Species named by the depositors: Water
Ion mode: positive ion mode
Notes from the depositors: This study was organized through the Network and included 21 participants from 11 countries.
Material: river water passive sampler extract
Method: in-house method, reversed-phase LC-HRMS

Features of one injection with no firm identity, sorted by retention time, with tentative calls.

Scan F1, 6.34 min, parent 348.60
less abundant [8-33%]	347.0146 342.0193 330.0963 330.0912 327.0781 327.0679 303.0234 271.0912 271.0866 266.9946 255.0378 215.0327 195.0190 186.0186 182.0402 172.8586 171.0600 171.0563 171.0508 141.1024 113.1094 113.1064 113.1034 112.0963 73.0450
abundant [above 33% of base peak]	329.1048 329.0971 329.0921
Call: Fragments with one fitting formula: 141.1024 C7H13N2O+. Formula: undetermined. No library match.

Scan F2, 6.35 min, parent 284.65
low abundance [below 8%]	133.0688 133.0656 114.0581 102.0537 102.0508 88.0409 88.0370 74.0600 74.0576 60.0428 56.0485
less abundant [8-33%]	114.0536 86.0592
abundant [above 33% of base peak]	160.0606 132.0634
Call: Fragments with one fitting formula: 74.0600 C3H8NO+. Formula: undetermined. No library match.

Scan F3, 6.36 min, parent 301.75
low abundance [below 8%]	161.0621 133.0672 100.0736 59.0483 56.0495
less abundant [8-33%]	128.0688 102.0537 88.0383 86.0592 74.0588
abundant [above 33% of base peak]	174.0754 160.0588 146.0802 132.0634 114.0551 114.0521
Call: Fragments with one fitting formula: 56.0495 C3H6N+. Formula: undetermined. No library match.

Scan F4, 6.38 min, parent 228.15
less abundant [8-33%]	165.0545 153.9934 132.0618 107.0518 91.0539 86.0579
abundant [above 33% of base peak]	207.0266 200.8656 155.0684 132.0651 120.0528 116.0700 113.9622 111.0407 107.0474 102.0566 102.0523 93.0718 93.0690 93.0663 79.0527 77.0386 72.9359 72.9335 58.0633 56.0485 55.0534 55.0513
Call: Fragments with one fitting formula: 91.0539 C7H7+, 77.0386 C6H5+. Formula: undetermined. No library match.

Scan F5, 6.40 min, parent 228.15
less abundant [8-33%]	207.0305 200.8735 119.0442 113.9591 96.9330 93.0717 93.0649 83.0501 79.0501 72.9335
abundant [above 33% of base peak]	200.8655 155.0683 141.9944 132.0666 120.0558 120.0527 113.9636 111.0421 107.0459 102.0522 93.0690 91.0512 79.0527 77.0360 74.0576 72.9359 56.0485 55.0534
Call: Fragments with one fitting formula: 120.0558 C6H6N3+. Formula: undetermined. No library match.

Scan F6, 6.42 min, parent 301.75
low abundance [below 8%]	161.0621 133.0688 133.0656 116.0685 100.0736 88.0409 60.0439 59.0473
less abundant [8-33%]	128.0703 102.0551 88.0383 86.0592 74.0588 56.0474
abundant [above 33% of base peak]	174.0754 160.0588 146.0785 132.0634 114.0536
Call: Formula: undetermined. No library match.

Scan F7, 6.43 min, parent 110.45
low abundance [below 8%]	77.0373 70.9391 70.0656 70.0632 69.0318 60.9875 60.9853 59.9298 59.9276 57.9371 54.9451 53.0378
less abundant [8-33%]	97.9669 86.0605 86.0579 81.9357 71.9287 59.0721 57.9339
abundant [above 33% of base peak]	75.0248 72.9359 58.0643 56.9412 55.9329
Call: Formula: undetermined. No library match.

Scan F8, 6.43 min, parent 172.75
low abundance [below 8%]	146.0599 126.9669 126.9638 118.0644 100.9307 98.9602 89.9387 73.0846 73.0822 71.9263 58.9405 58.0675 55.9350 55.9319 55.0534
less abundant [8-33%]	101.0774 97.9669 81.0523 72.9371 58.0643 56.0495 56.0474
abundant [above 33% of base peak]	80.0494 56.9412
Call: Formula: undetermined. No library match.

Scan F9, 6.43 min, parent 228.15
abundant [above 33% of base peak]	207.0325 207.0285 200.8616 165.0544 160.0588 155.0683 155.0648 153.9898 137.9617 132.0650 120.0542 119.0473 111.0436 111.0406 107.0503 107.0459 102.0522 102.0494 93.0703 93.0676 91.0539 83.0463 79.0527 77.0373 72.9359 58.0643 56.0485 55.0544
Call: Fragments with one fitting formula: 93.0703 C7H9+, 91.0539 C7H7+, 55.0544 C4H7+. Formula: undetermined. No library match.

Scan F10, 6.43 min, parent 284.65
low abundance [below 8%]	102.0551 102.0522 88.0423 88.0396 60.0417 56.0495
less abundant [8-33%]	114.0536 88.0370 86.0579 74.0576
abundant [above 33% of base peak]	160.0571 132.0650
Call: Fragments with one fitting formula: 56.0495 C3H6N+. Formula: undetermined. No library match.

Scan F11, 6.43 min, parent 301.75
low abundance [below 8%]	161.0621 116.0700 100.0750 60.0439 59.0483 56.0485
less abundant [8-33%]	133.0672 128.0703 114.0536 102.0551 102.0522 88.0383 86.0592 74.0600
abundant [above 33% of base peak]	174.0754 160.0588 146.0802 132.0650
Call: Fragments with one fitting formula: 74.0600 C3H8NO+. Formula: undetermined. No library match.

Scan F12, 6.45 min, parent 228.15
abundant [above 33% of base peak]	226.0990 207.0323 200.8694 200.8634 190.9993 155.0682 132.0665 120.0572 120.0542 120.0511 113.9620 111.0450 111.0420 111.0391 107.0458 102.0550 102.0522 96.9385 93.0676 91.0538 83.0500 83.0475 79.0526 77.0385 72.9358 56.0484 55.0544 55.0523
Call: Fragments with one fitting formula: 77.0385 C6H5+, 55.0544 C4H7+. Formula: undetermined. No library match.

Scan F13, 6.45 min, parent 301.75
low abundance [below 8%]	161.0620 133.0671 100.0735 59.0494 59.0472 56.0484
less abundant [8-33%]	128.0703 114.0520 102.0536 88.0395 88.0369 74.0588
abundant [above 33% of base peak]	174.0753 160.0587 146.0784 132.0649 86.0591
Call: Fragments with one fitting formula: 88.0395 C3H6NO2+, 59.0494 C3H7O+. Formula: undetermined. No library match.

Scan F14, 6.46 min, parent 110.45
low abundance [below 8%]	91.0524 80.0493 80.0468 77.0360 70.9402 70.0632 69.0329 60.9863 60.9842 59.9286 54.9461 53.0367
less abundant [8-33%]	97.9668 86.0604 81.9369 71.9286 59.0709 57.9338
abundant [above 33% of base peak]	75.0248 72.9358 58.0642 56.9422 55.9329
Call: Formula: undetermined. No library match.

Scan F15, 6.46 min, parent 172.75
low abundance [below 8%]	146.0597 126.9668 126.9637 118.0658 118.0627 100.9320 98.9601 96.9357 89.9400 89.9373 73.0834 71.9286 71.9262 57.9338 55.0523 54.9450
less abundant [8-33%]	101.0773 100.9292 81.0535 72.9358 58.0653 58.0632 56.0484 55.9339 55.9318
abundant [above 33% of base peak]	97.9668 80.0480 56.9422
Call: Reads as inorganic or metal-containing ion. A better scan would help confirm this. (p = 0.78)
